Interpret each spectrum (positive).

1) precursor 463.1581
strong (>30%): 463.1548 [precursor]
medium (5-30%): 265.0670 [C11H14NaO6+] 431.1320 [C20H24NaO9+ (loss of CH4O)] 445.1456 [C21H26NaO9+ (loss of H2O)]
weak (<5%): 177.7850 221.0775 [C10H14NaO4+] 252.2550 413.1209
Interpretation: Ion formula probably C21H28NaO10+. This scan alone may not settle the call. Estimated probability 0.74. Retention 6.3 min.

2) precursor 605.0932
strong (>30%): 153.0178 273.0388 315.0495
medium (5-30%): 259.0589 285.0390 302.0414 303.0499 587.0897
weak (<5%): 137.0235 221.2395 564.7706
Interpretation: Tentative formulas, best first: C30H21O14+ 0.64; C25H26NaO14S+ 0.20; C18H25N2O21+ 0.15. If C30H21O14+: main product ions: 315.0495 C16H11O7+, 303.0499 C15H11O7+, 285.0390 C15H9O6+, 273.0388 C14H9O6+, 259.0589 C14H11O5+, 153.0178 C7H5O4+, 137.0235 C7H5O3+. Retention 6.4 min.

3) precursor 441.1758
strong (>30%): 139.0387 [C7H7O3+] 225.0752 [C11H13O5+]
medium (5-30%): 83.0495 [C5H7O+] 109.1012 [C8H13+] 123.0437 [C7H7O2+] 153.0907 [C9H13O2+] 165.0542 [C9H9O3+] 183.0653 [C9H11O4+] 193.0494 [C10H9O4+] 199.0960 [C10H15O4+] 204.1010 211.0598 [C10H11O5+] 391.1385 [C20H23O8+ (loss of CH6O2)]
weak (<5%): 95.0490 [C6H7O+] 151.0385 [C8H7O3+]
Interpretation: C21H29O10+; most likely C21H28O10 as [M+H]+. No structure assigned. Estimated probability 0.87. Retention 6.4 min.

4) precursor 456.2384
strong (>30%): 105.0701 [C8H9+] 354.1692 [C21H24NO4+] 356.1850 [C21H26NO4+] 412.2473 [C25H34NO4+ (loss of CO2)] 456.2371 [precursor]
medium (5-30%): 285.0994 298.1069 [C17H16NO4+] 300.1230 [C17H18NO4+] 310.1797 [C20H24NO2+] 338.1744 [C21H24NO3+] 355.1758 382.1629 [C22H24NO5+ (loss of C4H10O)]
weak (<5%): 131.0702 [C6H11O3+] 282.1118 [C17H16NO3+]
Interpretation: Ion formula probably C26H34NO6+. This ion alone may not settle the call. Estimated probability 0.51. Retention 6.4 min.

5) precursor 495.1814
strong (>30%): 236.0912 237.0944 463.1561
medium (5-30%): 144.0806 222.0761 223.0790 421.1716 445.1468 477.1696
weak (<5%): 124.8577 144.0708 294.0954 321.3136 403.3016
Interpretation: Ion formula probably C22H32NaO11+. This scan alone may not settle the call. Retention 6.4 min.

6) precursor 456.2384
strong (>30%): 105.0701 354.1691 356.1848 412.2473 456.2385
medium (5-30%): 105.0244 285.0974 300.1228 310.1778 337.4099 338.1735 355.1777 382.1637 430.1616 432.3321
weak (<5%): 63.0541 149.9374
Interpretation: Precursor loses CO2 to 412.2473. Tentative formulas, best first: C26H34NO6+ 0.55. If C26H34NO6+: peaks explained: 412.2473 C25H34NO4+, 382.1637 C22H24NO5+, 356.1848 C21H26NO4+, 354.1691 C21H24NO4+, 338.1735 C21H24NO3+, 300.1228 C17H18NO4+, 105.0701 C8H9+. Retention 6.4 min.

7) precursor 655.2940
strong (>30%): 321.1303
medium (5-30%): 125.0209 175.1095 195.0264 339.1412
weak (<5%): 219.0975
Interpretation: Ion formula probably C32H47O14+. This ion alone may not settle the call. Retention 6.4 min.

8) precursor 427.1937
strong (>30%): 185.1146 [C8H18NaO3+] 409.1820 [C19H30NaO8+ (loss of H2O)] 427.1930 [precursor]
medium (5-30%): 237.1455 [C12H22NaO3+] 263.1607 [C14H24NaO3+] 265.0678 [C11H14NaO6+]
weak (<5%): 67.9261 126.9555 211.1533 340.9565
Interpretation: Ion formula probably C19H32NaO9+. This ion alone may not settle the call. Estimated probability 0.74. Retention 6.5 min.

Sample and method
Organism or sample type: Olea europaea
MS platform: Orbitrap Fusion
Setting: botanical garden, adult live plants
Material: stem
Data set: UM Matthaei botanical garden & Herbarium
Keywords: Plant peptides
